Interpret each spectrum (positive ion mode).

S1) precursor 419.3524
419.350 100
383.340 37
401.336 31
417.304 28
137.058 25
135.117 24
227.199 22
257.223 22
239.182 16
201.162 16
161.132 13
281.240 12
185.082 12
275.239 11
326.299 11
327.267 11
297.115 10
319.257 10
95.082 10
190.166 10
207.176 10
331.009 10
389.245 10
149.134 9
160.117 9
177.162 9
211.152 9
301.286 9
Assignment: Best ion formula, uncertain: C27H47O3+. tR 6.5 min.

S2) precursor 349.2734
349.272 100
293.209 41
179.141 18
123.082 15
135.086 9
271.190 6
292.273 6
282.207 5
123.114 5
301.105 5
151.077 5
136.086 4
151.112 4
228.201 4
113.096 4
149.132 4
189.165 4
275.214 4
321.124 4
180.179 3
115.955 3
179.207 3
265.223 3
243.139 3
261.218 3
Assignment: Best ion formula, uncertain: C22H37O3+. tR 6.5 min.

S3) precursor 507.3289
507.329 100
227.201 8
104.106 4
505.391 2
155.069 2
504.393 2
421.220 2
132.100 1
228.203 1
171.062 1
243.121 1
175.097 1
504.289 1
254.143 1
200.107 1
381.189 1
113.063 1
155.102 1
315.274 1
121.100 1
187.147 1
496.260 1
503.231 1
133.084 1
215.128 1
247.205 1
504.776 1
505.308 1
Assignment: The ion is C27H48NaO7+. A better scan would help confirm this. tR 6.4 min.

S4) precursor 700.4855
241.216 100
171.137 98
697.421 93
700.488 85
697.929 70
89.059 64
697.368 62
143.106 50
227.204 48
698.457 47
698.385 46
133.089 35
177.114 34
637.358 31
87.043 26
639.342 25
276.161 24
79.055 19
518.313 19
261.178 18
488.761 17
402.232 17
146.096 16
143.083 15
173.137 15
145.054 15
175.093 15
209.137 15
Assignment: The ion is C34H70NO13+. A better scan would help confirm this. tR 6.5 min.

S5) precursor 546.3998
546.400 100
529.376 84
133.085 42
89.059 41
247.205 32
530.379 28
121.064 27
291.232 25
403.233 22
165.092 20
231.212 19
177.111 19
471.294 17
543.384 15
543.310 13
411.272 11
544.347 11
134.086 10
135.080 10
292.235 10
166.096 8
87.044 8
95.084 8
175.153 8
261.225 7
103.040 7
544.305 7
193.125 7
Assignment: Tentatively CCCCCCCCCc1ccc(OCCOCCOCCOCCOCCOCCOCCO)cc1 or a related isomer (C29H52O8, [M+NH4]+). tR 6.4 min.
Possible structures for C29H52O8 [M+NH4]+ (probability): CCCCCCC(C)(C)c1ccc(OCCOCCOCCOCCOCCOCCOCCO)cc1, p=0.21; CCCCCCCCCc1ccc(OCCOCCOCCOCCOCCOCCOCCO)cc1, p=0.12; other, p=0.67
Annotated peaks: 87.044 = C4H7O2+; 95.084 = C7H11+; 121.064 = C8H9O+; 135.080 = C9H11O+; 165.092 = C10H13O2+; 247.205 = C17H27O+; 291.232 = C19H31O2+; 403.233 = C20H35O8+; 529.376 = C29H53O8+ (NH3 lost); 546.400 = C29H56NO8+ (precursor)

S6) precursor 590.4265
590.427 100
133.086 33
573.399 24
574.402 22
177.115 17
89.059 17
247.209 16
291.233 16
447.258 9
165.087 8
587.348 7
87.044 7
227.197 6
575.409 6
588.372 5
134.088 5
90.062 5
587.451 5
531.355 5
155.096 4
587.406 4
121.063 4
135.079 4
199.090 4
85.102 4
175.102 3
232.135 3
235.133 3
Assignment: The ion is C31H60NO9+. A better scan would help confirm this. tR 6.4 min.
Annotated peaks: 87.044 = C4H7O2+; 235.133 = C14H19O3+; 291.233 = C19H31O2+; 447.258 = C22H39O9+; 531.355 = C28H51O9+ (C3H9N lost); 573.399 = C31H57O9+ (NH3 lost); 590.427 = C31H60NO9+ (precursor)

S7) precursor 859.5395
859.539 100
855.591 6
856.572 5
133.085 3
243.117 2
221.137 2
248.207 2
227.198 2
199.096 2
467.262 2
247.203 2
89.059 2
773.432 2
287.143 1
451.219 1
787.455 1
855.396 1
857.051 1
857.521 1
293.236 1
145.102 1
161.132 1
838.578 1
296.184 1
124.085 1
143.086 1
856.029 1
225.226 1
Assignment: Best ion formula, uncertain: C43H80NaO15+. A better scan would help confirm this. tR 6.3 min.

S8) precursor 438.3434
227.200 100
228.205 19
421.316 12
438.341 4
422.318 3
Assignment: [M+NH4]+ of C22H44O7; probably CCCCCCCCCCCC(=O)OCCOCCOCCOCCOCCO or a near isomer. Class: Fatty Acyls. tR 6.3 min.
Possible structures for C22H44O7 [M+NH4]+ (probability): CCCCCCCCCCCC(=O)OCCOCCOCCOCCOCCO, p=0.75; other, p=0.25
Annotated peaks: 227.200 = C14H27O2+; 421.316 = C22H45O7+ (NH3 lost); 438.341 = C22H48NO7+ (precursor)

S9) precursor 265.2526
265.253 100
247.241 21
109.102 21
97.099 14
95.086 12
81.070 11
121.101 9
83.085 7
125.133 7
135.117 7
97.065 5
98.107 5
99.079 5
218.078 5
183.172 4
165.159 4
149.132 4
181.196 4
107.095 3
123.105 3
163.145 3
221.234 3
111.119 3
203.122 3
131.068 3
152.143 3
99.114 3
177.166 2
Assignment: C18H33O+; most likely C18H34O2 as [M+H-H2O]+. No structure assigned. tR 6.5 min.

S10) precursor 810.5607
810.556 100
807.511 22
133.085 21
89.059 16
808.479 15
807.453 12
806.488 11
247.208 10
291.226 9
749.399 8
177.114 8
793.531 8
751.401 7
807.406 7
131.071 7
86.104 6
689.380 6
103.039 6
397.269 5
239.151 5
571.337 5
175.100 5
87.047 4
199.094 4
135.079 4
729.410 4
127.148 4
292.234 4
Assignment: Best ion formula, uncertain: C41H80NO14+. A better scan would help confirm this. tR 6.4 min.

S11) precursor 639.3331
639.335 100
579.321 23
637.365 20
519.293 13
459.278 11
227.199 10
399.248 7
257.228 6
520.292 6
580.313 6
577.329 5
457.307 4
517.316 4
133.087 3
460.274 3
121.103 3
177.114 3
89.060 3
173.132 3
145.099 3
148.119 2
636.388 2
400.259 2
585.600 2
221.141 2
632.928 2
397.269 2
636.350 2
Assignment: Best ion formula, uncertain: C31H52NaO12+. A better scan would help confirm this. tR 6.5 min.

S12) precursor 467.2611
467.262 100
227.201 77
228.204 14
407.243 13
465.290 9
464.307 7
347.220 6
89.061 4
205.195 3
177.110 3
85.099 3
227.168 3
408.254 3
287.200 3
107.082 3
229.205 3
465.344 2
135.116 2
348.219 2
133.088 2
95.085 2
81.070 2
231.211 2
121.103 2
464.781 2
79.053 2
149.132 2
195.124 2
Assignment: Best ion formula, uncertain: C23H40NaO8+. A better scan would help confirm this. tR 6.3 min.
Annotated peaks: 205.195 = C15H25+; 227.201 = C14H27O2+; 407.243 = C23H35O6+ (H5NaO2 lost); 467.262 = C23H40NaO8+ (precursor)

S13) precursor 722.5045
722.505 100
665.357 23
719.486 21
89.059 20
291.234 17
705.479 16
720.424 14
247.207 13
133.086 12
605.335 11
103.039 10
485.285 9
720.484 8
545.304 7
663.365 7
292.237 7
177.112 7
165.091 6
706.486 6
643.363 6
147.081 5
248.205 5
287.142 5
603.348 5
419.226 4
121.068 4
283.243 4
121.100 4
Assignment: The ion is C37H72NO12+. tR 6.4 min.

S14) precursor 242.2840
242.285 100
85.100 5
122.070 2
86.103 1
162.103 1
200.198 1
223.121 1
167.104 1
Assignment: The ion is C16H36N+. tR 6.4 min.

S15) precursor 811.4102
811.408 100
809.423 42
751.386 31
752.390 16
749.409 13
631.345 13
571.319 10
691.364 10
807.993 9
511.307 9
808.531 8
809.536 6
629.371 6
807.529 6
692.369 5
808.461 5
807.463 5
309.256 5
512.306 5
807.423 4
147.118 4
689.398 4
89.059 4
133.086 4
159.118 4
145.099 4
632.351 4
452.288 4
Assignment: Best ion formula, uncertain: C41H63O16+. A better scan would help confirm this. tR 6.5 min.

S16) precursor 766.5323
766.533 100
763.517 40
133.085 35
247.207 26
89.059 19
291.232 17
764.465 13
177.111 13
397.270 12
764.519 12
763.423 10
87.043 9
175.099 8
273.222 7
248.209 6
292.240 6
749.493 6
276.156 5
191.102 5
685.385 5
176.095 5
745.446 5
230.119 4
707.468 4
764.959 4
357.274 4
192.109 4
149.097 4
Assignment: Best ion formula, uncertain: C39H76NO13+. tR 6.4 min.

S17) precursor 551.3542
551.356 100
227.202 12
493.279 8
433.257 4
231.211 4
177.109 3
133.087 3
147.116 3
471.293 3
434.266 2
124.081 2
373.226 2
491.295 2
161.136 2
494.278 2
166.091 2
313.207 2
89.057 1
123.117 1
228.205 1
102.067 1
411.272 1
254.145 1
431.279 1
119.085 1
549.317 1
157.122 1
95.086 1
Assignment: Best ion formula, uncertain: C29H52NaO8+. This ion alone may not settle the call. tR 6.4 min.

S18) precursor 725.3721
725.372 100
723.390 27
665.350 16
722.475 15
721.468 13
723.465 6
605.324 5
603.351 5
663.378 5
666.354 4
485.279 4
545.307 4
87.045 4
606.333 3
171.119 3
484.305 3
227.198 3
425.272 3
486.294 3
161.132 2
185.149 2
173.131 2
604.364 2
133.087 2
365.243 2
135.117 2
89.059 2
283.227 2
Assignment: Best ion formula, uncertain: C35H58NaO14+. A better scan would help confirm this. tR 6.6 min.

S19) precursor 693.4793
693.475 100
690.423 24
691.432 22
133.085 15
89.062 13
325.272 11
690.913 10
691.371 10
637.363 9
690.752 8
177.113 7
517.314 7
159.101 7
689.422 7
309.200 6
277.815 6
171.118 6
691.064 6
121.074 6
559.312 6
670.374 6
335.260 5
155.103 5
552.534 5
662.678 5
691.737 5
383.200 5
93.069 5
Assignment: Best ion formula, uncertain: C36H69O12+. A better scan would help confirm this. tR 6.5 min.

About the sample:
Sample origin: Homo sapiens
Mass spectrometer: maXis
Study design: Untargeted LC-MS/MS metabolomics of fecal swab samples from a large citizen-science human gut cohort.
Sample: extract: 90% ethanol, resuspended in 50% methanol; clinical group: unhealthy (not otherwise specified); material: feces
Dataset: AmericanGut3K dataset
Repository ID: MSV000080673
